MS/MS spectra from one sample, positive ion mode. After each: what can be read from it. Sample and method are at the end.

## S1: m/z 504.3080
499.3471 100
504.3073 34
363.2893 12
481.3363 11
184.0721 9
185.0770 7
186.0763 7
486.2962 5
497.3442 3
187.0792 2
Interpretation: Ion formula probably C25H47NO7P+. A better scan would help confirm this. Much of the strong signal is not assigned to this ion. Eluted at 1.6 min.

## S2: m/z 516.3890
355.2485 100 C20H35O5+
516.3856 80 precursor
341.2372 64
359.2466 63
327.2545 45 C19H35O4+
383.2569 42
383.3336 41 C27H43O+
367.2823 35 C22H39O4+
373.2679 8
401.2941 6
Interpretation: Ion formula probably C28H54NO7+. Eluted at 3.2 min.

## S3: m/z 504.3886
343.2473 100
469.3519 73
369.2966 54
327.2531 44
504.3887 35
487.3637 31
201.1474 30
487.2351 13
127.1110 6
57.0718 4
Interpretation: Neutral losses: NH3 to 487.3637, H2O + NH3 to 469.3519. Eluted at 2.8 min.

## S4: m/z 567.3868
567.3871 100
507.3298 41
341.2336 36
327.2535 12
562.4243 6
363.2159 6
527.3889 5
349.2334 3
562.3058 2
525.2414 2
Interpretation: Tentative formulas, best first: C30H56NaO8+, score 0.15. Eluted at 3.3 min.

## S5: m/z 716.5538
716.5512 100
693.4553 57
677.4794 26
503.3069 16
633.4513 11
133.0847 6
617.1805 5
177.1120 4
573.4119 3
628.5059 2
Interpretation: Ion formula probably C36H78NO12+. A better scan would help confirm this. Eluted at 2.3 min.

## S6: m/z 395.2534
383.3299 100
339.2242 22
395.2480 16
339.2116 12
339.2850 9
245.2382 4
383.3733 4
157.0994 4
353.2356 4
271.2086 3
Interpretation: Ion formula probably C21H40KO4+. Another ion of the same compound would help confirm this. Much of the strong signal is not assigned to this ion. Eluted at 2.9 min.

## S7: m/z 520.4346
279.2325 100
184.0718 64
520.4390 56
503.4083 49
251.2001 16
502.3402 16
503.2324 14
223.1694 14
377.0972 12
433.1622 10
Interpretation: Neutral losses: NH3 to 503.4083. Eluted at 2.7 min.

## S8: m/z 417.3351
381.3144 100 C27H41O+
399.3249 90 C27H43O2+
353.3227 32 C26H41+
159.1159 31 C12H15+
417.3319 29 precursor
123.1194 17
191.1048 17
241.1971 14 C18H25+
119.0849 12 C9H11+
157.0976 8
Interpretation: Ion C27H45O3+, likely [M+H]+ of C27H44O3; structure open. Class: Steroids and steroid derivatives. Estimated probability 0.79. Eluted at 3.2 min.
Ranked candidates for C27H44O3 [M+H]+: DHCEO, CC(C)CCCC(C)C1CCC2C3=CC(=O)C4(O)CC(O)CCC4(C)C3CCC21C 0.06; CC(C)CCCC(C)C1CCC2C3CC(=O)C4CC(=O)C(O)CC4(C)C3CCC12C 0.06; CC(C)CCCC(C)C1CCC2C3C(=O)C(=O)C4CC(O)CCC4(C)C3CCC12C 0.06; 2,22,25-trideoxyecdysone, CC(C)CCCC(C)C1CCC2(O)C3=CC(=O)C4CC(O)CCC4(C)C3CCC12C 0.05; other 0.77

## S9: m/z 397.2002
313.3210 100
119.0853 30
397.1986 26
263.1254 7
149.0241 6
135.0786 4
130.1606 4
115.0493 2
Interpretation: Composition C24H29O5+; not identified further. A better scan would help confirm this. Much of the strong signal is not assigned to this ion. Eluted at 3.0 min.

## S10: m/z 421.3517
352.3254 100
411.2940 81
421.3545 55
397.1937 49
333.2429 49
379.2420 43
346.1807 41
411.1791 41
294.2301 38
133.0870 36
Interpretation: Ion formula probably C23H49O6+. A better scan would help confirm this. Much of the strong signal is not assigned to this ion. Eluted at 2.2 min.

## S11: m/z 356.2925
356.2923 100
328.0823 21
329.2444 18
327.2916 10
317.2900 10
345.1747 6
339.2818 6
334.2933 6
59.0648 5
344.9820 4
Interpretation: Composition C22H39NNaO+; not identified further. Another ion of the same compound would help confirm this. Eluted at 3.3 min.

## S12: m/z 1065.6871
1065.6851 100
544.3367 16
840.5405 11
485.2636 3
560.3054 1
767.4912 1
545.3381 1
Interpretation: Ion formula probably C52H104N2NaO14P2+. Another ion of the same compound would help confirm this. Eluted at 1.9 min.

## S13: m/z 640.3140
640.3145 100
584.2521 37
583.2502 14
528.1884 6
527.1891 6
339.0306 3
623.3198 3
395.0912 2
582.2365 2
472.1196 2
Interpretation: Tentative formulas, best first: C35H46NO10+, score 0.16. Neutral losses: C4H8 to 584.2521. Eluted at 2.7 min.

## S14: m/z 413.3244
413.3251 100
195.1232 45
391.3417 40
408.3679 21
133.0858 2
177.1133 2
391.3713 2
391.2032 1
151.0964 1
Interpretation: Ion formula probably C22H46NaO5+. Another ion of the same compound would help confirm this. Eluted at 2.7 min.

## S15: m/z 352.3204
352.3203 100 precursor
335.2947 82 C22H39O2+
317.2831 12 C22H37O+
95.0876 12
109.1025 10 C8H13+
123.1153 10
81.0719 8
67.0572 6
135.1190 6
69.0729 6
Interpretation: Ion C22H42NO2+, likely [M+NH4]+ of C22H38O2; structure open. Class: Fatty Acyls. Estimated probability 0.87. Eluted at 2.1 min.

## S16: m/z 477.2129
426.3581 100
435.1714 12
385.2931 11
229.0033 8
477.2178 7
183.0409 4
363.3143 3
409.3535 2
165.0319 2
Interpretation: Ion formula probably C22H39O7P2+. A better scan would help confirm this. Much of the strong signal is not assigned to this ion. Eluted at 1.8 min.

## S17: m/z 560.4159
560.4163 100 precursor
399.2758 95 C22H39O6+
525.3790 86 C30H53O7+
371.2439 81 C20H35O6+
355.2850 64 C21H39O4+
531.2736 52
227.1280 44 C12H19O4+
543.3884 14 C30H55O8+
189.1123 7 C9H17O4+
171.1010 5 C9H15O3+
Interpretation: Ion formula probably C30H58NO8+. Eluted at 2.7 min.

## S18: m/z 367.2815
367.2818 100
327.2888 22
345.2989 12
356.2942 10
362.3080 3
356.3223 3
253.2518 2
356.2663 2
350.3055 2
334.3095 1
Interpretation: Composition C20H40NaO4+; not identified further. Another ion of the same compound would help confirm this. Eluted at 3.3 min.

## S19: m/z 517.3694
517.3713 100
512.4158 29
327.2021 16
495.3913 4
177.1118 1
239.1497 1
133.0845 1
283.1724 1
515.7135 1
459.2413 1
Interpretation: Ion formula probably C26H54NaO8+. Another ion of the same compound would help confirm this. Eluted at 1.7 min.

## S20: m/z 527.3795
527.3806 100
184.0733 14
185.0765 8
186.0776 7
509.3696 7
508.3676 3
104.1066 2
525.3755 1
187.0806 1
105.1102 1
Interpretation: Tentative formulas, best first: C25H56N2O7P+, score 0.14. Neutral losses: H2O to 509.3696. By mass alone: 104.1066 C5H14NO+. Eluted at 2.4 min.

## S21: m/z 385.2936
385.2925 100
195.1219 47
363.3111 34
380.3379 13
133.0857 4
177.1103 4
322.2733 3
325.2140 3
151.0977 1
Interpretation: [M+Na]+ of C20H42O5; probably 3,6,9,12-Tetraoxatetracosan-1-ol, CCCCCCCCCCCCOCCOCCOCCOCCO or a near isomer. Eluted at 1.8 min.

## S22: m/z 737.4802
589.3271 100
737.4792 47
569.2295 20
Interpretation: Ion formula probably C36H74KO12+. Another ion of the same compound would help confirm this. Much of the strong signal is not assigned to this ion. Eluted at 2.2 min.

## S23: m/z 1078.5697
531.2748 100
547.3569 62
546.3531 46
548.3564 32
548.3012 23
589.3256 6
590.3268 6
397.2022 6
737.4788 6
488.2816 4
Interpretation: Ion formula probably C66H80NO12+. Another ion of the same compound would help confirm this. Much of the strong signal is not assigned to this ion. Eluted at 2.2 min.

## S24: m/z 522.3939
184.0734 100 C5H15NO4P+
504.3450 88
104.1079 24 C5H14NO+
339.2901 12 C21H39O3+
125.0001 11 C2H6O4P+
520.6877 8
86.0978 7
258.1100 6 C8H21NO6P+
445.2716 5
166.0626 3
Interpretation: A weak lead: LPC O-19:1, C27H56NO6P, [M+H]+. Estimated probability 0.72. Eluted at 1.8 min.

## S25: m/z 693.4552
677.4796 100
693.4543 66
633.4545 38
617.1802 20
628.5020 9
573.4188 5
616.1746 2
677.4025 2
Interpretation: Ion formula probably C34H70KO11+. Another ion of the same compound would help confirm this. Much of the strong signal is not assigned to this ion. Eluted at 2.3 min.

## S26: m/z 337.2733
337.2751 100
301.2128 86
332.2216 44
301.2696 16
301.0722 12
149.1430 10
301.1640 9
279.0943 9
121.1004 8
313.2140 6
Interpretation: Composition C21H37O3+; not identified further. A better scan would help confirm this. Much of the strong signal is not assigned to this ion. Eluted at 2.2 min.

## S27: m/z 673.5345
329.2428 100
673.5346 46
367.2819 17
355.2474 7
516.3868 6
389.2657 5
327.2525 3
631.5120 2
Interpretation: Tentative formulas, best first: C37H73N2O8+, score 0.13. Eluted at 3.2 min.

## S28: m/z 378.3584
151.0961 100 C6H15O4+
333.2999 56 C19H41O4+
350.3240 35
378.3578 16 precursor
318.1875 8
322.0355 8
333.2735 7
314.2122 6
351.3961 3
336.2315 3
Interpretation: Ion C21H48NO4+, likely [M+NH4]+ of C21H44O4; structure open. Estimated probability 0.71. Eluted at 2.3 min.
Ranked candidates for C21H44O4 [M+NH4]+: 2-[2-(2-pentadecoxyethoxy)ethoxy]ethanol, CCCCCCCCCCCCCCCOCCOCCOCCO 0.42; other 0.58

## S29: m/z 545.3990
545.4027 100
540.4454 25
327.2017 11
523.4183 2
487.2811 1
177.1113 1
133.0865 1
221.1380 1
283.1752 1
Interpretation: Ion formula probably C28H58NaO8+. Another ion of the same compound would help confirm this. Eluted at 2.4 min.

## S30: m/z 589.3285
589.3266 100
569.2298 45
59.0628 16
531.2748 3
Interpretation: Ion formula probably C35H45N2O6+. Another ion of the same compound would help confirm this. Eluted at 2.2 min.

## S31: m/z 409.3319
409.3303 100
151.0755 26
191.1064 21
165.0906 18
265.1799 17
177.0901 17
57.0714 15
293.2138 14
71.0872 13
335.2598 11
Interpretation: Tentative formulas, best first: C25H45O4+, score 0.51. If right, neutral C25H44O4, [M+H]+. Assuming C25H45O4+: main product ions: 335.2598 C21H35O3+, 265.1799 C16H25O3+, 191.1064 C12H15O2+, 177.0901 C11H13O2+, 165.0906 C10H13O2+, 151.0755 C9H11O2+. Eluted at 2.0 min.

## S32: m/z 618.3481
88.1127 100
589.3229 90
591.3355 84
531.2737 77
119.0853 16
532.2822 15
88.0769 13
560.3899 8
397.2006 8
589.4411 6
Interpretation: Neutral losses: HCN to 591.3355. By mass alone: 119.0853 C9H11+, 88.1127 C5H14N+, 88.0769 C4H10NO+. Eluted at 2.8 min.

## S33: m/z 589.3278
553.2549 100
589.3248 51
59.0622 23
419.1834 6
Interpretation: Ion formula probably C35H45N2O6+. Another ion of the same compound would help confirm this. Much of the strong signal is not assigned to this ion. Eluted at 3.1 min.

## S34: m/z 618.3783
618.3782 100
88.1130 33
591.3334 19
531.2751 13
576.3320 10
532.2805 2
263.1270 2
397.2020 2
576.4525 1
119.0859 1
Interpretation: Neutral losses: C3H6 to 576.3320. By mass alone: 88.1130 C5H14N+. Eluted at 2.2 min.

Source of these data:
Species: Mus musculus
Treatment: maternal Western diet plus BPA
Material: plasma
Time: 10 months
Title: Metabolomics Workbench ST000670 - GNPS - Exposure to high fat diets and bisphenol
